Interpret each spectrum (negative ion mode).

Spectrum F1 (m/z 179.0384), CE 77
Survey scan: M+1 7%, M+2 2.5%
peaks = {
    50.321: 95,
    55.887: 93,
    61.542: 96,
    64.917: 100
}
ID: Ion formula probably C6H11O4S-. A better scan would help confirm this. Some main peaks are unassigned, so the spectrum may be mixed. Elutes at 18.2 min.

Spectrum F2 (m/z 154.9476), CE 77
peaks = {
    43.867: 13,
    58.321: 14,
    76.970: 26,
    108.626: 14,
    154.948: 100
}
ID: Ion formula probably C2H3O4S2-. A better scan would help confirm this. The spectrum may be mixed. Elutes at 18.2 min.

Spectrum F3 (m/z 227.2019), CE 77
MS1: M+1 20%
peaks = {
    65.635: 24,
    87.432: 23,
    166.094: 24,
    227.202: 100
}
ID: Ion formula C14H27O2-; adduct and structure open. A better scan would help confirm this. Elutes at 18.2 min.

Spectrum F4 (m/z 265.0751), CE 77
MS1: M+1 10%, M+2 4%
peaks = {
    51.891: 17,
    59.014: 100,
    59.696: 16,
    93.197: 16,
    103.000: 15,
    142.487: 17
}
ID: Ion formula C10H17O6S-; adduct and structure open. A better scan would help confirm this. Estimated probability 0.92. Elutes at 18.2 min.
Assigned peaks: 59.014: C2H3O2-

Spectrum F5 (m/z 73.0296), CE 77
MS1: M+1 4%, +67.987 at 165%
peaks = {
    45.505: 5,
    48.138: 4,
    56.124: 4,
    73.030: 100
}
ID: Ion formula C3H5O2-; adduct and structure open. A better scan would help confirm this. Elutes at 18.2 min.

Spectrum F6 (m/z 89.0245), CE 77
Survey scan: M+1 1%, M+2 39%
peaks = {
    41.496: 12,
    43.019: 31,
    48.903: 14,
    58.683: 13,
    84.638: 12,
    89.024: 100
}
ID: Ion formula C3H5O3-; adduct and structure open. A better scan would help confirm this. Elutes at 18.3 min.

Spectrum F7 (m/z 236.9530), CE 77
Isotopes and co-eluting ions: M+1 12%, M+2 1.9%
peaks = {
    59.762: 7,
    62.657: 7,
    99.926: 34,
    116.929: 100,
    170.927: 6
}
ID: Reads as inorganic or metal-containing ion. A better scan would help confirm this. Estimated probability 0.78. Elutes at 18.3 min.

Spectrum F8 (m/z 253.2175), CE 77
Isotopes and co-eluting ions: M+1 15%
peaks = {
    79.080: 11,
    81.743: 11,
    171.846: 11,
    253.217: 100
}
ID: Ion formula C16H29O2-; adduct and structure open. A better scan would help confirm this. Elutes at 18.3 min.

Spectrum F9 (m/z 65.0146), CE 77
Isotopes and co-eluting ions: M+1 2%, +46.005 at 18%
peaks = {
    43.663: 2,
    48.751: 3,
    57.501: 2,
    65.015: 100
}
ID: Ion formula C3HN2-; adduct and structure open. A better scan would help confirm this. Elutes at 18.3 min.

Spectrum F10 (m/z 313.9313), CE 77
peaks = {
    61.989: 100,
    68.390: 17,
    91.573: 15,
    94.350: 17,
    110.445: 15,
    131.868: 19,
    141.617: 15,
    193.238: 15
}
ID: Reads as inorganic or metal-containing ion. A better scan would help confirm this. Estimated probability 0.78. Elutes at 18.3 min.

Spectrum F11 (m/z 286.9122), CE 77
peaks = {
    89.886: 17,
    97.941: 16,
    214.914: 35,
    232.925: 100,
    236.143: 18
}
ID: Reads as inorganic or metal-containing ion. Estimated probability 0.65. Elutes at 18.3 min.

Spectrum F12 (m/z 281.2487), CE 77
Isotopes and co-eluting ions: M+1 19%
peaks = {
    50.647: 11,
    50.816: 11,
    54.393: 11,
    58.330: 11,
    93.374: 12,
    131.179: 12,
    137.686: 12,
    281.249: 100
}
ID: Ion formula probably C18H33O2-. A better scan would help confirm this. Elutes at 18.3 min.

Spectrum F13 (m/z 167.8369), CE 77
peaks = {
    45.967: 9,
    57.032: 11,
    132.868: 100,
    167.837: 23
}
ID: Reads as inorganic or metal-containing ion. A better scan would help confirm this. Estimated probability 0.78. Elutes at 18.3 min.

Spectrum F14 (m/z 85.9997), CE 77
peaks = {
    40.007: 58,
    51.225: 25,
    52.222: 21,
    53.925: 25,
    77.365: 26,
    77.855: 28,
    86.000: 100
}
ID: Ion formula CN3O2-; adduct and structure open. A better scan would help confirm this. Elutes at 18.3 min.

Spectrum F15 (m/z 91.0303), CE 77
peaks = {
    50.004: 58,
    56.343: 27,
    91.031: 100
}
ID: Likely formula C5H4N2 ([M-H]-, ion C5H3N2-). A better scan would help confirm this. Estimated probability 0.92. Elutes at 18.3 min.
Assigned peaks: 50.004: C3N- loss of C2H3N; 91.031: C5H3N2- (precursor)
Ranked candidates for C5H4N2 [M-H]-: Pyrrole-2-carbonitrile, N#Cc1ccc[nH]1: 16%; 1H-pyrrole-3-carbonitrile, N#Cc1cc[nH]c1: 7%; something else: 77%

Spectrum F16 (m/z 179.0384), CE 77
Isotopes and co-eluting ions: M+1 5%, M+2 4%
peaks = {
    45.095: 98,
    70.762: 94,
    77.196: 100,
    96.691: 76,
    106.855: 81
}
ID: Ion formula probably C6H11O4S-. A better scan would help confirm this. Some main peaks are unassigned, so the spectrum may be mixed. Elutes at 18.3 min.

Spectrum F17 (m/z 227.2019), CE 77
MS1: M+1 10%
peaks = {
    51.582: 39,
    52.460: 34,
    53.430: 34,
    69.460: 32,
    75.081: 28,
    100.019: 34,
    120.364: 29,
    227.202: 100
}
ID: Ion formula probably C14H27O2-. A better scan would help confirm this. Some main peaks are unassigned, so the spectrum may be mixed. Elutes at 18.3 min.

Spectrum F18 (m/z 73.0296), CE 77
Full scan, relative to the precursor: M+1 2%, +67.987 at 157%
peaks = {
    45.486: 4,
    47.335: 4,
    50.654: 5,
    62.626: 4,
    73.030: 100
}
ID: Ion formula C3H5O2-; adduct and structure open. A better scan would help confirm this. Elutes at 18.3 min.

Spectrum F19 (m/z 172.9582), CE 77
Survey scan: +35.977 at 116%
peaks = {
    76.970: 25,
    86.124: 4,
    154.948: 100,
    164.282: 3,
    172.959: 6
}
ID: Ion formula probably C2H5O5S2-. A better scan would help confirm this. Estimated probability 0.77. Elutes at 18.3 min.
Assigned peaks: 76.970: CHO2S- loss of CH4O3S; 154.948: C2H3O4S2- loss of H2O; 172.959: C2H5O5S2- (precursor)

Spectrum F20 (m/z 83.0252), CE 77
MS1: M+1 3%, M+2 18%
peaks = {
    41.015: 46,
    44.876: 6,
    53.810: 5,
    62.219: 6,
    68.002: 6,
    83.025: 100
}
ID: Likely formula C3H4N2O ([M-H]-, ion C3H3N2O-). Estimated probability 0.98. Elutes at 18.3 min.
Assigned peaks: 68.002: C2N2O-•; 83.025: C3H3N2O- (precursor)
Ranked candidates for C3H4N2O [M-H]-: N-cyanoacetamide, CC(=O)NC#N: 43%; something else: 57%

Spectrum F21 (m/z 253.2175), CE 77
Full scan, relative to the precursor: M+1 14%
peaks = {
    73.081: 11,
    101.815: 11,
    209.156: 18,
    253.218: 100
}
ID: Ion formula C16H29O2-; adduct and structure open. A better scan would help confirm this. Elutes at 18.3 min.

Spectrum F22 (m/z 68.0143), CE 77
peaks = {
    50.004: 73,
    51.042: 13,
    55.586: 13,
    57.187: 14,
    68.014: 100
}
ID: Likely formula C3H3NO ([M-H]-, ion C3H2NO-). Estimated probability 0.91. Elutes at 18.3 min.
Assigned peaks: 50.004: C3N- loss of H2O; 68.014: C3H2NO- (precursor)

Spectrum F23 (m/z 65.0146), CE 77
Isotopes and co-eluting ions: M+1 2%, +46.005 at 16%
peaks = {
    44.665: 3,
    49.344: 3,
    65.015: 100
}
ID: Ion formula C3HN2-; adduct and structure open. A better scan would help confirm this. Elutes at 18.3 min.

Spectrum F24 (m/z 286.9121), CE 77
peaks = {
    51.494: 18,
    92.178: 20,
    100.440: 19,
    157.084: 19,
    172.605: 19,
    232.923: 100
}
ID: Reads as inorganic or metal-containing ion. A better scan would help confirm this. Estimated probability 0.78. Elutes at 18.3 min.

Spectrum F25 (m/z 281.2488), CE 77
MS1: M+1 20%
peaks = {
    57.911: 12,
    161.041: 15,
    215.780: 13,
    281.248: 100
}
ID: Ion formula C18H33O2-; adduct and structure open. Elutes at 18.3 min.

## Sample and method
Species: Escherichia coli
Mass spectrometer: Thermo Orbitrap Exploris 240
Sample metadata: time: 0 h; material: bacterial cell pellet; treatment: untreated growth control; strain: clinical isolate
Data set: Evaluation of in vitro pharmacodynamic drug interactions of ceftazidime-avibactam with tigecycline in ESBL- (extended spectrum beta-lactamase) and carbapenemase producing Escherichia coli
